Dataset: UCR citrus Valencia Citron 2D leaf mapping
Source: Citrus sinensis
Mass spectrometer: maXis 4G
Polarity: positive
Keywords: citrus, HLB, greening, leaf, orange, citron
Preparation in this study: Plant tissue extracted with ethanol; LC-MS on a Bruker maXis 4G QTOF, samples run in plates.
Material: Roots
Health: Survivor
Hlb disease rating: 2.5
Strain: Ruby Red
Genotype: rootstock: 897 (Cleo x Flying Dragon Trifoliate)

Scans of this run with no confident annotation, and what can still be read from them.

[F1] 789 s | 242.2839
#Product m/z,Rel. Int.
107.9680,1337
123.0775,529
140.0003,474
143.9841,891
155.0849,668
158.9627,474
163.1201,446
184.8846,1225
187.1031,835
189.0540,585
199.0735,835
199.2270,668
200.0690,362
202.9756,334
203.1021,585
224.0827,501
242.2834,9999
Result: Best ion formula, uncertain: C16H36N+. A better scan would help confirm this.

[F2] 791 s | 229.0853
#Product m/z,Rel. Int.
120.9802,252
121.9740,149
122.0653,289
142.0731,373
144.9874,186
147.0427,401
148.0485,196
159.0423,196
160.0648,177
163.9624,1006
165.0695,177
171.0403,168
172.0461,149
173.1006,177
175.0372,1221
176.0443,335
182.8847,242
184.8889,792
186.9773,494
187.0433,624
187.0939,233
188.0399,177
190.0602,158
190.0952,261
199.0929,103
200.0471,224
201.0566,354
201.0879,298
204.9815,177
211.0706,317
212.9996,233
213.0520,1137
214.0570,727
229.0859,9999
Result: Composition C14H13O3+; not identified further.

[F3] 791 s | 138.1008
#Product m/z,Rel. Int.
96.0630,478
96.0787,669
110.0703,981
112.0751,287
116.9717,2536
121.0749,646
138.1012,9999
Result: C7H12N3+; most likely C7H11N3 as [M+H]+. No structure assigned.

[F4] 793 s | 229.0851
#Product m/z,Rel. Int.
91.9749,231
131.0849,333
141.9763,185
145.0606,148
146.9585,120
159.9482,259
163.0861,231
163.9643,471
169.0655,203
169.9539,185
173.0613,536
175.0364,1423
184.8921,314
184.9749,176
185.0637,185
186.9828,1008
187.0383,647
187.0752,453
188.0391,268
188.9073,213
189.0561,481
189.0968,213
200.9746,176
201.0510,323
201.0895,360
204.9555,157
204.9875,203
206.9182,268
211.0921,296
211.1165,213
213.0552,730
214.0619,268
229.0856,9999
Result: Best ion formula, uncertain: C14H13O3+.

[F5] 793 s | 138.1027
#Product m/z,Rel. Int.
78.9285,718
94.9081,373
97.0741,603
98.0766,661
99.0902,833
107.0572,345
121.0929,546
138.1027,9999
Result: Best ion formula, uncertain: C7H12N3+. A better scan would help confirm this.

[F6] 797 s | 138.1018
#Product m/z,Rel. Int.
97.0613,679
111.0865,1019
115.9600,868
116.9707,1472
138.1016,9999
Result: Best ion formula, uncertain: C7H12N3+. A better scan would help confirm this.

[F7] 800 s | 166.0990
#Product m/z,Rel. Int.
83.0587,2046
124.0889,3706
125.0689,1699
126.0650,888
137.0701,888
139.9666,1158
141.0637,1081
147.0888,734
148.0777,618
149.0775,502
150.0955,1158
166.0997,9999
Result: Mass differences fit C2H2O to 124.0889.

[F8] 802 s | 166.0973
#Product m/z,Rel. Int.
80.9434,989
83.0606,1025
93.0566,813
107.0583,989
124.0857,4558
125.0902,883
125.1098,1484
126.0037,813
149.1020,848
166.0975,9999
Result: C8H12N3O+; most likely C8H11N3O as [M+H]+. No structure assigned. A better scan would help confirm this.
Peaks:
  m/z 83.0606 C4H7N2+ loss of C4H5NO
  m/z 93.0566 C6H7N+•
  m/z 124.0857 C6H10N3+ loss of C2H2O
  m/z 166.0975 C8H12N3O+ precursor
